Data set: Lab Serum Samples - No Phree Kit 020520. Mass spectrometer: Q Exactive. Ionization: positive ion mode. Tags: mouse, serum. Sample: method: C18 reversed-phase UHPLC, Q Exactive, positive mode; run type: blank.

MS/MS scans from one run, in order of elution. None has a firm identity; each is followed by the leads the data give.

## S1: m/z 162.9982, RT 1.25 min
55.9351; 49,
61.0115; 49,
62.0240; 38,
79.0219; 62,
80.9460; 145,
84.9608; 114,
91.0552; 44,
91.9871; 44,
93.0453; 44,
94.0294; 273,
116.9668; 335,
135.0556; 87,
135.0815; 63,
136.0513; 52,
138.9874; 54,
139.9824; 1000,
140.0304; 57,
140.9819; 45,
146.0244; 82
Reads as inorganic or metal-containing ion.

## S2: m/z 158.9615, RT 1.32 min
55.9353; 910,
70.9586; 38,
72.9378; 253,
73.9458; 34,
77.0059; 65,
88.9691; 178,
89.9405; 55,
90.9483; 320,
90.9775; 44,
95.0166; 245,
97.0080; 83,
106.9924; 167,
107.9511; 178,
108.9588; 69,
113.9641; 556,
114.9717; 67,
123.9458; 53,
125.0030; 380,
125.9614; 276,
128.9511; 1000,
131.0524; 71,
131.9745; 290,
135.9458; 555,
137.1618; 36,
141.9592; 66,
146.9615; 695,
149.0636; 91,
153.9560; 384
Reads as inorganic or metal-containing ion.

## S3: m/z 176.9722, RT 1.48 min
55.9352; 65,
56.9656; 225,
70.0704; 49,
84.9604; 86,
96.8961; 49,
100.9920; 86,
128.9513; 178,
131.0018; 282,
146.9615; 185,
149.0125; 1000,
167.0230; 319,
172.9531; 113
Reads as inorganic or metal-containing ion.

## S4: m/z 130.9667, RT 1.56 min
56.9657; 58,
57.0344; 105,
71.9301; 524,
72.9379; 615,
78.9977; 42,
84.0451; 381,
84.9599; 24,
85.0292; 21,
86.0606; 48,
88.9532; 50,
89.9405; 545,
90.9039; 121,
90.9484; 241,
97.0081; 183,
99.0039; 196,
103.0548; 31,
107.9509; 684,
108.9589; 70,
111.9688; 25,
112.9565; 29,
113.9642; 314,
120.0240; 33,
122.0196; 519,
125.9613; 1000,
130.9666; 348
Likely iron adduct ion: FeC2H5NO2+.

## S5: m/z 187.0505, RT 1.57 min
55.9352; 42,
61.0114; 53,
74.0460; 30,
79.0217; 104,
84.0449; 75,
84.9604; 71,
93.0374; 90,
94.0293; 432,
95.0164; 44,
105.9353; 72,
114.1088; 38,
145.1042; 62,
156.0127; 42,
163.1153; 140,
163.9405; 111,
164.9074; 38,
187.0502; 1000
Possibly a dimer of the ion at 94.0293. Small ions: 94.0293 C5H4NO+.

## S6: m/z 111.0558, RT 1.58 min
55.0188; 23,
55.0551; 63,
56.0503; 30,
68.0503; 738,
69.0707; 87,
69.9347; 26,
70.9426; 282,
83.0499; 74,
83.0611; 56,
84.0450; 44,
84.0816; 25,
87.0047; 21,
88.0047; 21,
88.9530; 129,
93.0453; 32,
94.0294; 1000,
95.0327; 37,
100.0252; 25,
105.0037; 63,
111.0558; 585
C5H7N2O+; most likely C5H6N2O as [M+H]+. No structure assigned.
Possible structures for C5H6N2O [M+H]+ (probability): 1H-Pyrrole-2-carboxamide, NC(=O)c1ccc[nH]1, p=0.08; 1,3-dihydro-1,3-diazepin-2-one, O=C1NC=CC=CN1, p=0.08; 2,4-diazabicyclo[3.2.0]hept-6-en-3-one, O=C1NC2C=CC2N1, p=0.03; not listed, p=0.81
Annotated peaks: 111.0558: C5H7N2O+ precursor; 94.0294: C5H4NO+; 84.0450: C4H6NO+; 83.0611: C4H7N2+; 68.0503: C4H6N+; 55.0551: C4H7+

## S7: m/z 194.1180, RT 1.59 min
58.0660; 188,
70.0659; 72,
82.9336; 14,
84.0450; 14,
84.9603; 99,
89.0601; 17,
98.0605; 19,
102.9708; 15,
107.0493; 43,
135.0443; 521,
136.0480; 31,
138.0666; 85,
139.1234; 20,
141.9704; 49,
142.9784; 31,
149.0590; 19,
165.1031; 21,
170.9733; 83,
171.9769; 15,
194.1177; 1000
Ion formula C11H16NO2+; adduct and structure open. A better scan would help confirm this.
Possible structures for C11H16NO2 [M]+ (probability): (4-carboxyphenyl)methyl-trimethylazanium, C[N+](C)(C)Cc1ccc(C(=O)O)cc1, p=0.47; (3-carboxyphenyl)methyl-trimethylazanium, C[N+](C)(C)Cc1cccc(C(=O)O)c1, p=0.04; not listed, p=0.49
Annotated peaks: 194.1177: C11H16NO2+ precursor; 135.0443: C8H7O2+; 107.0493: C7H7O+; 70.0659: C4H8N+; 58.0660: C3H8N+

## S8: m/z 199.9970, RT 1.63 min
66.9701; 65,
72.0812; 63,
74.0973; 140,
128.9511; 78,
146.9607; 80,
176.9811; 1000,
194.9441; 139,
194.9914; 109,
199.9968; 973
Reads as inorganic or metal-containing ion.

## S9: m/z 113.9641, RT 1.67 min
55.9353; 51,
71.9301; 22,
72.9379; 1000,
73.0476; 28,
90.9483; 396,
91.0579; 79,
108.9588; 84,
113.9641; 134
Likely iron adduct ion: FeC2H4NO+.

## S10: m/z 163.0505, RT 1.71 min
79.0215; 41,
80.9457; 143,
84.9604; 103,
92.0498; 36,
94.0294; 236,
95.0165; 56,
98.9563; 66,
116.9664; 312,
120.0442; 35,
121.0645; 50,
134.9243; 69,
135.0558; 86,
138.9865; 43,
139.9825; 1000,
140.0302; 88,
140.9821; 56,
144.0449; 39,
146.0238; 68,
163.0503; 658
Ion formula probably C8H7N2O2+. This spectrum alone may not be enough to confirm it. Much of the strong signal is not assigned to this ion.

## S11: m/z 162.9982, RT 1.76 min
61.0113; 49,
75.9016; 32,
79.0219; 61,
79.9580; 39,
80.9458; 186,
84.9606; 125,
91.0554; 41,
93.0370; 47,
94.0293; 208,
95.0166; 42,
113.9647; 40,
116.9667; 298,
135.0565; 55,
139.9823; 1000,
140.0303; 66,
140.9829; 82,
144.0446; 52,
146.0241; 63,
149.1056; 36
Reads as inorganic or metal-containing ion.

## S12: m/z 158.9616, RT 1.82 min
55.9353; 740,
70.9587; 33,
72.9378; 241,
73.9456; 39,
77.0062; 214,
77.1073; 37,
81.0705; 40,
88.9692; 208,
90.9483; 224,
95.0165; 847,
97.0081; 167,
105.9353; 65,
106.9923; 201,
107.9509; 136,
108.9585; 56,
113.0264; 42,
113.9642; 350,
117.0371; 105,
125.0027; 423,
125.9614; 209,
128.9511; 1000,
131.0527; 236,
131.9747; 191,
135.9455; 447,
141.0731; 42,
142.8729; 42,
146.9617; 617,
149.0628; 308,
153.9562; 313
Reads as inorganic or metal-containing ion.

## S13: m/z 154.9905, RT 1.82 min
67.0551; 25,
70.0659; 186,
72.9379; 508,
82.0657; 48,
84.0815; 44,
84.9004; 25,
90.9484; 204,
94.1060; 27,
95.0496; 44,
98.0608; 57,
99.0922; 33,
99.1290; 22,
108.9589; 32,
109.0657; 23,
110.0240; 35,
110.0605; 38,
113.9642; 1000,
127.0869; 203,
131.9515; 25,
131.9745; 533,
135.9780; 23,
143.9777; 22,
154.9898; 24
Reads as inorganic or metal-containing ion.

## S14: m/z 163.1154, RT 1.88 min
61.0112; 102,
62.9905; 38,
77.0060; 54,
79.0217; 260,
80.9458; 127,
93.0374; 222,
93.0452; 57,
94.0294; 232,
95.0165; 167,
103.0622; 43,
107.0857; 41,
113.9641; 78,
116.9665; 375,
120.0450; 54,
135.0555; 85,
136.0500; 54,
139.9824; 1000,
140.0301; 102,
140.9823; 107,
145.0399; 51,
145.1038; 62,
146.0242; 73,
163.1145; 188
Ion formula probably C8H19OS+. This spectrum alone may not be enough to confirm it. Much of the strong signal is not assigned to this ion.

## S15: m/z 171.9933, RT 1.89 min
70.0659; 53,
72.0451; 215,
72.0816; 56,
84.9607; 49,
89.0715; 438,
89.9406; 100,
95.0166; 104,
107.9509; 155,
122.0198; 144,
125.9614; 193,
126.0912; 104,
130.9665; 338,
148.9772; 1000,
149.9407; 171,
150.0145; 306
Reads as inorganic or metal-containing ion.

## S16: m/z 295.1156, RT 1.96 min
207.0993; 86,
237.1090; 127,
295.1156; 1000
Ion formula probably C13H20NaO6+. A better scan would help confirm this.
